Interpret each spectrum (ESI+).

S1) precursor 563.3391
• 75.027 ... 7 = C3H7S+
• 81.070 ... 4 = C6H9+
• 83.086 ... 4 = C6H11+
• 85.029 ... 29 = C4H5O2+
• 93.070 ... 5 = C7H9+
• 95.085 ... 6 = C7H11+
• 107.086 ... 4 = C8H11+
• 121.101 ... 13 = C9H13+
• 126.022 ... 31 = C2H8NO3S+
• 133.101 ... 3 = C10H13+
• 135.117 ... 12 = C10H15+
• 144.102 ... 9 = C7H14NO2+
• 147.117 ... 3 = C11H15+
• 241.195 ... 4 = C18H25+
• 277.217 ... 10 = C18H29O2+
• 402.231 ... 5 = C20H36NO5S+
• 429.302 ... 12
• 430.304 ... 11
• 437.341 ... 8
• 438.322 ... 35 = C25H44NO5+
• 483.353 ... 5
• 563.337 ... 100 = C27H51N2O8S+ precursor
-> C27H51N2O8S+; most likely C27H50N2O8S as [M+H]+. No structure assigned. This scan alone may not settle the call. Confidence 0.80. It comes off at 3.8 min.
Possible structures for C27H50N2O8S [M+H]+ (probability): C[N+](C)(C)CC(CC(=O)[O-])OC(=O)CCCCCCCC=CCCCCCCCC(=O)NCCS(=O)(=O)O (in silico) 14%; not listed 86%

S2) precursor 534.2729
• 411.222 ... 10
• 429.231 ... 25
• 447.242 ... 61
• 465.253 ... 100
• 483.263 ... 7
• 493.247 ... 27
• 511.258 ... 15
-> Ranked ion formulas (unconfirmed): C25H44NO9S+, score 0.24. It comes off at 4.1 min.

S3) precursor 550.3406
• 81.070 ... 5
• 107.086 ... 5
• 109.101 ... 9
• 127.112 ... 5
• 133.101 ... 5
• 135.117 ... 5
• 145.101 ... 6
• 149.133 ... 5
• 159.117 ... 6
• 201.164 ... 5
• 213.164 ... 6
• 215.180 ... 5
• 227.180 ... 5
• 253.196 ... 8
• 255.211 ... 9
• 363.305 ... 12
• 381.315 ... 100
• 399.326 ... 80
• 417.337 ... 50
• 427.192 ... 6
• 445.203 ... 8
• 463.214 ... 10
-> C27H52NO8S+; most likely C27H48O8S as [M+NH4]+. No structure assigned. It comes off at 3.8 min.

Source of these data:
Organism or sample type: Mus musculus
MS platform: Q Exactive
Material: feces
Title: IHCair BSH mouse fecal QE
